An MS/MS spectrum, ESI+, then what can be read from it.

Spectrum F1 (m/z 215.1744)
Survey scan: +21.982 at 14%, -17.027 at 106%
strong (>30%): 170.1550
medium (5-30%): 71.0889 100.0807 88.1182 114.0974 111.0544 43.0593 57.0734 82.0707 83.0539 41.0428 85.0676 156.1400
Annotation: [M+H]+ of C11H22N2O2; best candidate, uncertain: N'-pentylhexanediamide, CCCCCNC(=O)CCCCC(N)=O. Class: Fatty Acyls. A better scan would help confirm this. Retention time: 0.9 min.
Fragment ions: 170.1550 C10H20NO+ loss of CH3NO; 156.1400 C9H18NO+ loss of C2H5NO
Possible structures for C11H22N2O2 [M+H]+ (probability): 0.70 N'-pentylhexanediamide, CCCCCNC(=O)CCCCC(N)=O; 0.30 not listed

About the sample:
Sample origin: Haliotis discus hannai
MS platform: ABI Sciex 5600 TripleTOF
Run details: acclimation: 30 °C for 62 days; method: positive ion mode, HILIC; material: hepatopancreas; treatment: 31 °C acute heat for 3 hours; heat exposure: group H exposure to 31°C for 3hours; chromatography: HILIC; Acquity UPLC BEH Amide (100 x 2.1mm, 1.7µm)
Study: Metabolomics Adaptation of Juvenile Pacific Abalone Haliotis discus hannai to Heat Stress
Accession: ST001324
